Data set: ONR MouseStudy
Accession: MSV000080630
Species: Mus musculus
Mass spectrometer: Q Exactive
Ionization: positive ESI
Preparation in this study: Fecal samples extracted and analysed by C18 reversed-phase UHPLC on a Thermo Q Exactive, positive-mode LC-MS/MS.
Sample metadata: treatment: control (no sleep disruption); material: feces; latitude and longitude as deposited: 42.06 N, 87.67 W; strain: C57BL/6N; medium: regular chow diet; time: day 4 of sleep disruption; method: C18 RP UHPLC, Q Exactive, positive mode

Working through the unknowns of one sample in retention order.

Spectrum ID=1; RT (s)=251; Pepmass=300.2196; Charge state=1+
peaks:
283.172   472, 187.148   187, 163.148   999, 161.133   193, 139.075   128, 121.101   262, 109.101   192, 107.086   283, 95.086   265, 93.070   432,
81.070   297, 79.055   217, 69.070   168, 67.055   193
By mass alone: 163.148 C12H19+, 121.101 C9H13+, 109.101 C8H13+, 107.086 C8H11+, 95.086 C7H11+, 93.070 C7H9+, 81.070 C6H9+, 79.055 C6H7+, 69.070 C5H9+, 67.055 C5H7+. No formula scored well. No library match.

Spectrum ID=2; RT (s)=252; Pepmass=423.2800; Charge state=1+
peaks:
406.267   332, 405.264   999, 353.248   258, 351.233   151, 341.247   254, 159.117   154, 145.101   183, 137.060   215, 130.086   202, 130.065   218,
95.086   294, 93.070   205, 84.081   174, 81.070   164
By mass alone: 159.117 C12H15+, 145.101 C11H13+, 130.065 C9H8N+, 95.086 C7H11+, 93.070 C7H9+, 84.081 C5H10N+, 81.070 C6H9+. Possible markers: 130.065 (indole methylene), 84.081 (lysine or pipecolate immonium). No formula scored well. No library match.

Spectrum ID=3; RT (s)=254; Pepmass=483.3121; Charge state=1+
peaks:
483.312   322 "precursor", 187.148   270 "C14H19+", 173.132   299 "C13H17+", 162.113   517, 161.132   372 "C12H17+", 159.117   409 "C12H15+", 147.117   418 "C11H15+", 145.101   247 "C11H13+", 133.101   255 "C10H13+", 107.086   259 "C8H11+",
95.086   306 "C7H11+", 92.053   395, 81.070   254 "C6H9+", 75.027   999
Ion formula probably C30H43O5+. This ion alone may not settle the call.

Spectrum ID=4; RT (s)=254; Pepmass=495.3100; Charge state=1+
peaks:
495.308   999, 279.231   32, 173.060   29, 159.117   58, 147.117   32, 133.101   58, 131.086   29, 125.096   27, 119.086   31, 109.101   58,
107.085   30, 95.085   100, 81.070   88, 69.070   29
By mass alone: 159.117 C12H15+, 147.117 C11H15+, 133.101 C10H13+, 131.086 C10H11+, 119.086 C9H11+, 109.101 C8H13+, 107.085 C8H11+, 95.085 C7H11+, 81.070 C6H9+, 69.070 C5H9+. No formula scored well. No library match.

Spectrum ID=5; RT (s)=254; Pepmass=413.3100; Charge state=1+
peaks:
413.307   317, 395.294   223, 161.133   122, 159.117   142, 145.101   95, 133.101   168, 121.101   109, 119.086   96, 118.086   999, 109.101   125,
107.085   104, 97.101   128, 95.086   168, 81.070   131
By mass alone: 161.133 C12H17+, 159.117 C12H15+, 145.101 C11H13+, 133.101 C10H13+, 121.101 C9H13+, 119.086 C9H11+, 118.086 C5H12NO2+, 109.101 C8H13+, 107.085 C8H11+, 97.101 C7H13+, 95.086 C7H11+, 81.070 C6H9+. Tentative formulas, best first: C21H41N4O4+ (90% of fragment height). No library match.

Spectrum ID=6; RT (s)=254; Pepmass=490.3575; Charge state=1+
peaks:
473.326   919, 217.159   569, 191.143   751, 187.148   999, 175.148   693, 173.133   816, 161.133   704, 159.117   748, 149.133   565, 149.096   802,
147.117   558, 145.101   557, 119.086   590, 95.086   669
By mass alone: 173.133 C13H17+, 161.133 C12H17+, 159.117 C12H15+, 149.133 C11H17+, 147.117 C11H15+, 145.101 C11H13+, 119.086 C9H11+, 95.086 C7H11+. Tentative formulas, best first: C26H52NO5S+ (100% of fragment height). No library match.

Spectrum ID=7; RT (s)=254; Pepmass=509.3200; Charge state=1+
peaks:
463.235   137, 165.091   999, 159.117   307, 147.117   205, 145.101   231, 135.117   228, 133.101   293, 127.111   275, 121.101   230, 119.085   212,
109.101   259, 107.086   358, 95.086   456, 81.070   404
By mass alone: 159.117 C12H15+, 147.117 C11H15+, 145.101 C11H13+, 135.117 C10H15+, 133.101 C10H13+, 121.101 C9H13+, 119.085 C9H11+, 109.101 C8H13+, 107.086 C8H11+, 95.086 C7H11+, 81.070 C6H9+. Tentative formulas, best first: C27H45N2O7+ (93% of fragment height). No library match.

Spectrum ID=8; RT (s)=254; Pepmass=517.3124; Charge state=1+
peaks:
517.314   999 "precursor", 393.128   971, 385.308   246 "C26H41O2+", 383.295   418 "C26H39O2+", 367.299   344 "C26H39O+", 189.164   244 "C14H21+", 187.148   253 "C14H19+", 185.133   260 "C14H17+", 173.133   278 "C13H17+", 161.132   299 "C12H17+",
145.101   252 "C11H13+", 142.939   282, 119.086   306 "C9H11+", 95.086   279 "C7H11+"
Ion formula probably C30H45O7+. A better scan would help confirm this.
